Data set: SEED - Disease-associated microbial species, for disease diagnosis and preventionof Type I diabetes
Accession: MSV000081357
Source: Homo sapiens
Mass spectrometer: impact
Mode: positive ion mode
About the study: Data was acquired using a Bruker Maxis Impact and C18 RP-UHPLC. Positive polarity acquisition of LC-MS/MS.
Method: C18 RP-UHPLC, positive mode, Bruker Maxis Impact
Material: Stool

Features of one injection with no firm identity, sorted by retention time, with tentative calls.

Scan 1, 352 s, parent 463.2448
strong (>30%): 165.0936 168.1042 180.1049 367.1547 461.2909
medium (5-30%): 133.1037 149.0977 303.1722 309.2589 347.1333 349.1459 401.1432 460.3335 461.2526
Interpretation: Formula: undetermined. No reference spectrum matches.

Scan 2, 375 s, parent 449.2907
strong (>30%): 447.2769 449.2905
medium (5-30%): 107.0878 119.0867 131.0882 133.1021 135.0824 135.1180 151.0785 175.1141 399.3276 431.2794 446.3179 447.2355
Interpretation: Mass differences fit H2O to 431.2794. Fragments with one fitting formula: 135.1180 C10H15+, 135.0824 C9H11O+, 133.1021 C10H13+, 119.0867 C9H11+. Formula: undetermined. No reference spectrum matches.

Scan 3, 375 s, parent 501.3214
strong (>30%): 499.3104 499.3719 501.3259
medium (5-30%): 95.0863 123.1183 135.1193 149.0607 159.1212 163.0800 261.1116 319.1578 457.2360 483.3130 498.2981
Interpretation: Mass differences fit H2O to 483.3130. Fragments with one fitting formula: 123.1183 C9H15+, 95.0863 C7H11+. Formula: undetermined. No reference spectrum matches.

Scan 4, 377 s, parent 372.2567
strong (>30%): 123.0448 [C7H7O2+] 149.0623 372.2567 [precursor]
medium (5-30%): 105.0332 [C7H5O+] 107.0488 [C7H7O+] 107.0879 109.1023 [C8H13+] 121.1023 [C9H13+] 131.0491 [C9H7O+] 135.1195 137.0252 [C7H5O3+] 149.1336 [C11H17+] 240.2749 247.0828
Interpretation: Ion formula probably C23H34NO3+. Estimated probability 0.77.

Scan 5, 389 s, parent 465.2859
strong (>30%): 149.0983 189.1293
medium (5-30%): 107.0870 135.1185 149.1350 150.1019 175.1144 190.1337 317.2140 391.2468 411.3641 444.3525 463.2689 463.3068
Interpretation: Fragments with one fitting formula: 149.0983 C10H13O+, 135.1185 C10H15+, 107.0870 C8H11+. Formula: undetermined. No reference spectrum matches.

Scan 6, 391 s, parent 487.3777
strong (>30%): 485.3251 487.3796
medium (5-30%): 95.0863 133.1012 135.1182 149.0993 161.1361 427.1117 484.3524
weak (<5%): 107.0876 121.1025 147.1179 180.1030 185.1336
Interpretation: Fragments with one fitting formula: 147.1179 C11H15+, 135.1182 C10H15+, 121.1025 C9H13+, 107.0876 C8H11+, 95.0863 C7H11+. Formula: undetermined. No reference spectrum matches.

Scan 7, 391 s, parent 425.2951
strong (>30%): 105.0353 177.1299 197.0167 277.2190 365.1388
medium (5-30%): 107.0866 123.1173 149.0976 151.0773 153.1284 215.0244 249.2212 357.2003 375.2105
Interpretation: Fragments with one fitting formula: 123.1173 C9H15+, 107.0866 C8H11+. Formula: undetermined. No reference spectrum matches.

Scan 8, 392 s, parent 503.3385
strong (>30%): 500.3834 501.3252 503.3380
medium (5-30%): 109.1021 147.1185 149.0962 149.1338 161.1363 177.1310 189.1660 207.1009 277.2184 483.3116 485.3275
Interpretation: Mass differences fit H2O to 485.3275. Fragments with one fitting formula: 149.1338 C11H17+, 147.1185 C11H15+, 109.1021 C8H13+. Formula: undetermined. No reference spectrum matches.
